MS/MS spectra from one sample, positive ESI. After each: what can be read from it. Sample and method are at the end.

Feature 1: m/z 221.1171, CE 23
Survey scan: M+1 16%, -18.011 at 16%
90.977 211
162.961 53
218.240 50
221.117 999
Tentative composition C13H17O3+. Possibly formed in the source. Observed at 0.3 min.

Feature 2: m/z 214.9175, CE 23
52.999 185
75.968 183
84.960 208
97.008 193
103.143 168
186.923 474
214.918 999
Tentative composition C5HClNaO4S+. A better scan would help confirm this. Observed at 0.3 min.

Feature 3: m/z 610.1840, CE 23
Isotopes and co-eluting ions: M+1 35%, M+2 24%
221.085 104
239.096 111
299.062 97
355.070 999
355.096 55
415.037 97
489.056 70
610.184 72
Likely siloxane background ion. Observed at 0.3 min.

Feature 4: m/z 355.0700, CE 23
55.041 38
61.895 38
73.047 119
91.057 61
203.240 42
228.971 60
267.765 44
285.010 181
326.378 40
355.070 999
Likely siloxane background ion. Observed at 0.3 min.

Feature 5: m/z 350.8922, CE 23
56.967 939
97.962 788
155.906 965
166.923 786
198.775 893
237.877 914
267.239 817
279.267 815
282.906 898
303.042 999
Likely inorganic or metal-containing ion. Observed at 0.3 min.

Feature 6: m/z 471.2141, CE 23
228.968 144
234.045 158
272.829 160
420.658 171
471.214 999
Tentative composition C25H36KO6+. Observed at 0.4 min.

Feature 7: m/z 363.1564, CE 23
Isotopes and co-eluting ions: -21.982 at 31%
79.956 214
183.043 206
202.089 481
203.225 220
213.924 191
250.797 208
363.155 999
Tentative composition C21H24NaO4+. This ion alone may not settle the call. Some main peaks are unassigned, so the spectrum may be mixed. Observed at 0.4 min.

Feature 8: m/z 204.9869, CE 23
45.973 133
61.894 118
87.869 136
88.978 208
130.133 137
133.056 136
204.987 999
Likely inorganic or metal-containing ion. Observed at 0.4 min.

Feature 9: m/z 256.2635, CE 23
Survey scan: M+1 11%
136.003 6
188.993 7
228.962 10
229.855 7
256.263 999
Tentative composition C16H34NO+. Observed at 0.4 min.

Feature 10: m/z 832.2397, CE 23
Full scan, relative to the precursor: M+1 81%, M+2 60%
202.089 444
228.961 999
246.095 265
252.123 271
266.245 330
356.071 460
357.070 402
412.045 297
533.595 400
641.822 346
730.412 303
Likely siloxane background ion. A better scan would help confirm this. Observed at 0.4 min.

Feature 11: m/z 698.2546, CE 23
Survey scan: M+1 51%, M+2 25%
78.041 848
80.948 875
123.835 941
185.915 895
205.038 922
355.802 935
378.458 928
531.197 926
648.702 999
Likely siloxane background ion. A better scan would help confirm this. Observed at 0.4 min.

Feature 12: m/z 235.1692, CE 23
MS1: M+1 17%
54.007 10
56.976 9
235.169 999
Tentative composition C15H23O2+. A better scan would help confirm this. Observed at 0.4 min.

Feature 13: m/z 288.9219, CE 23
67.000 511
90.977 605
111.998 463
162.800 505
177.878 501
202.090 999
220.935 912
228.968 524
Likely inorganic or metal-containing ion. Observed at 0.4 min.

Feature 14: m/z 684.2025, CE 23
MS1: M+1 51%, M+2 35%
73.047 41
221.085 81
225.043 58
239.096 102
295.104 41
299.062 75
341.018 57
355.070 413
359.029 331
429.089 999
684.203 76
Likely siloxane background ion. Observed at 0.4 min.

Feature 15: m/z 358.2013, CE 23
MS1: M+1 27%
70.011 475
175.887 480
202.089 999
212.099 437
Tentative composition C21H28NO4+. A better scan would help confirm this. Some main peaks are unassigned, so the spectrum may be mixed. Observed at 0.5 min.

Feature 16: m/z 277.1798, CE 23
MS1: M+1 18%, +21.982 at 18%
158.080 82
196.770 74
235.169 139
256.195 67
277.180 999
Ion formula C17H25O3+; adduct and structure open. Observed at 0.5 min.

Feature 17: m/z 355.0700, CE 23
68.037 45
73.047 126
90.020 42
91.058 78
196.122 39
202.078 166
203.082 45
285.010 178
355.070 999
Likely siloxane background ion. Observed at 0.5 min.

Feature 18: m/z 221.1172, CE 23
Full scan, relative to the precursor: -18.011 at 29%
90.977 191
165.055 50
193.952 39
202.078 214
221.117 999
Tentative composition C13H17O3+. Possibly formed in the source. Observed at 0.5 min.

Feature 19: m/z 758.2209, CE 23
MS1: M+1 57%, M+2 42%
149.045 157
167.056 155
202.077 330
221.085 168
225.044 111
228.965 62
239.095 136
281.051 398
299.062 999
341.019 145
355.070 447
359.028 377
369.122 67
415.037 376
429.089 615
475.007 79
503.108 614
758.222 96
Unassigned. Observed at 0.5 min.

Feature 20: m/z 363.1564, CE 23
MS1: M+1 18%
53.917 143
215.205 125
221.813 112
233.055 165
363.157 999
Tentative composition C21H24NaO4+. This ion alone may not settle the call. Observed at 0.6 min.

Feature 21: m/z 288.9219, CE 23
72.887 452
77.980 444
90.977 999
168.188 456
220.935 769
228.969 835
Likely inorganic or metal-containing ion. Observed at 0.6 min.

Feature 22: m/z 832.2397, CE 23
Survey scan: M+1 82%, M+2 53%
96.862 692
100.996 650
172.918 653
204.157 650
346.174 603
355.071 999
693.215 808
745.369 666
Likely siloxane background ion. A better scan would help confirm this. Observed at 0.6 min.

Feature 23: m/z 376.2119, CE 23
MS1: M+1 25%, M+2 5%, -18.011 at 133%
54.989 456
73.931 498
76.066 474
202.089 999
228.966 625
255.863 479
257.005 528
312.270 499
Tentative composition C21H30NO5+. A better scan would help confirm this. Some main peaks are unassigned, so the spectrum may be mixed. Observed at 0.6 min.

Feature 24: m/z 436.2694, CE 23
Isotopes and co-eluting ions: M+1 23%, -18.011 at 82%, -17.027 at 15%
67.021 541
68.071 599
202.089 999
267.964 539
Tentative composition C24H38NO6+. A better scan would help confirm this. Some main peaks are unassigned, so the spectrum may be mixed. Observed at 0.6 min.

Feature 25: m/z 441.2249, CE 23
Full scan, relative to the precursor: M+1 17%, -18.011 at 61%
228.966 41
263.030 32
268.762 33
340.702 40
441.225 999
Tentative composition C24H34NaO6+. This ion alone may not settle the call. Observed at 0.6 min.

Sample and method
Sample origin: Homo sapiens
Mass spectrometer: Thermo Orbitrap Exploris 240
Treatment: mock infection
Material: cultured fibroblast cells
Time: 24 hours post infection
Strain: HFF-hTERT fibroblasts
Sample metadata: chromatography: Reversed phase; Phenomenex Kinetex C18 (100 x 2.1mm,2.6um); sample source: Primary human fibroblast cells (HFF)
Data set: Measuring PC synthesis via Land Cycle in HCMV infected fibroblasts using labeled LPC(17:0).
